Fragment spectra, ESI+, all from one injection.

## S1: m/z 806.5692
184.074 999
C46H81NO8P+; most likely C46H80NO8P as [M+H]+. No structure assigned. Class: Glycerophospholipids.

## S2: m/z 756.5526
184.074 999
C42H79NO8P+; most likely C42H78NO8P as [M+H]+. No structure assigned. Class: Glycerophospholipids.

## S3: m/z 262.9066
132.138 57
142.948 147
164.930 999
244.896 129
Reads as inorganic or metal-containing ion.

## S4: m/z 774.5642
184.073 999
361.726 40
Likely the lipid PC 34:2;O (C42H80NO9P, [M+H]+).

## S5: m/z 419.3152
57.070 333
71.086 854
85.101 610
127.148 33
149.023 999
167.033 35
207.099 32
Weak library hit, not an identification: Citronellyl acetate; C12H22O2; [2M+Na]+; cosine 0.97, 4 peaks. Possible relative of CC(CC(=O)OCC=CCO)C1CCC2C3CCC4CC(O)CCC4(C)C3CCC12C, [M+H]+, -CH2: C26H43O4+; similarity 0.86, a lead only. Formula candidates: C26H43O4+, score 0.79. By mass alone: 85.101 C6H13+, 71.086 C5H11+, 57.070 C4H9+.

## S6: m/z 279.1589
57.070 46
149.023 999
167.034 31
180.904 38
[M+H]+ of C16H22O4; best candidate, uncertain: MEHP, CCCCC(CC)COC(=O)c1ccccc1C(=O)O.
Candidates for C16H22O4 [M+H]+, with the chance of each: MEHP, CCCCC(CC)COC(=O)c1ccccc1C(=O)O (0.66); Octyl hydrogen phthalate, CCCCCCCCOC(=O)c1ccccc1C(=O)O (0.04); something else (0.30)

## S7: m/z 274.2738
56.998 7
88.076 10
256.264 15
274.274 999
Ion formula C16H36NO2+; adduct and structure open.
Candidates, with the chance of each: Palmitic acid, CCCCCCCCCCCCCCCC(=O)O as [M+NH4]+ (0.30); Lauryldiethanolamine, CCCCCCCCCCCCN(CCO)CCO as [M+H]+ (0.14); something else (0.56)

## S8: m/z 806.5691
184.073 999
C46H81NO8P+; most likely C46H80NO8P as [M+H]+. No structure assigned. Class: Glycerophospholipids.

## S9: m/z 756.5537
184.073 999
C42H79NO8P+; most likely C42H78NO8P as [M+H]+. No structure assigned. Class: Glycerophospholipids.

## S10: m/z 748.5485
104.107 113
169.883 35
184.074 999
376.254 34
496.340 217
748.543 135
A weak lead: PC 32:1;O, C40H78NO9P, [M+H]+.

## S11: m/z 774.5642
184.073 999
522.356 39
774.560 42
Likely the lipid PC 34:2;O (C42H80NO9P, [M+H]+).

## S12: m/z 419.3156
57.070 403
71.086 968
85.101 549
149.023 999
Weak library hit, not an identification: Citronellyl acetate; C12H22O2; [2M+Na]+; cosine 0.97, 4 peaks. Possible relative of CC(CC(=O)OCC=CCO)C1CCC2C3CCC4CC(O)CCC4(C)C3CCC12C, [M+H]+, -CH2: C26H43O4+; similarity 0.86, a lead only. Formula candidates: C26H43O4+, score 0.89. By mass alone: 85.101 C6H13+, 71.086 C5H11+, 57.070 C4H9+.

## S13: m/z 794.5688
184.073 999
Best ion formula, uncertain: C45H81NO8P+. Class: Glycerophospholipids.

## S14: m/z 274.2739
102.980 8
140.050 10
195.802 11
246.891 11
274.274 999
Best ion formula, uncertain: C16H36NO2+.

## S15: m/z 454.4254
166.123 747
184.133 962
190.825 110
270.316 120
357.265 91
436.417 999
Tentatively 10-(octadecylamino)-10-oxodecanoic acid, CCCCCCCCCCCCCCCCCCNC(=O)CCCCCCCCC(=O)O or a related isomer (C28H55NO3, [M+H]+). Class: Fatty Acyls.
Candidates for C28H55NO3 [M+H]+, with the chance of each: 10-(octadecylamino)-10-oxodecanoic acid, CCCCCCCCCCCCCCCCCCNC(=O)CCCCCCCCC(=O)O (0.69); something else (0.31)

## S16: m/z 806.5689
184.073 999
C46H81NO8P+; most likely C46H80NO8P as [M+H]+. No structure assigned. Class: Glycerophospholipids.

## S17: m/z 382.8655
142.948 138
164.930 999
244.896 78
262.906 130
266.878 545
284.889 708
Reads as inorganic or metal-containing ion.

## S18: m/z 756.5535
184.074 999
C42H79NO8P+; most likely C42H78NO8P as [M+H]+. No structure assigned. Class: Glycerophospholipids.

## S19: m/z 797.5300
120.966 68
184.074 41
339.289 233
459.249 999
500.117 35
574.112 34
Best ion formula, uncertain: C42H79NaO10P+.

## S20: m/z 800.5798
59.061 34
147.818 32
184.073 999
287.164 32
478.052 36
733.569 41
Likely the lipid PC 36:3;O (C44H82NO9P, [M+H]+).

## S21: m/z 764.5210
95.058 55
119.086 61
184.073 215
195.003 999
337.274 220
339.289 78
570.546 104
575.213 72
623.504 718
Best ion formula, uncertain: C43H75NO8P+.

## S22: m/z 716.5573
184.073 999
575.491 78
Best ion formula, uncertain: C40H79NO7P+. Class: Glycerophospholipids. This scan alone may not settle the call.

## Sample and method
Species: Homo sapiens
MS platform: Thermo Q Exactive Orbitrap
Genotype: THEM6 knockout 2 (CRISPR)
Material: prostate cancer cells
Strain: 22Rv1
Extract: butanol-methanol 1:1
Run details: chromatography: Reversed phase; Acquity CSH C18 (100 x 2.1mm, 1.7um); condition: 22rv1_T6_KO2
Study: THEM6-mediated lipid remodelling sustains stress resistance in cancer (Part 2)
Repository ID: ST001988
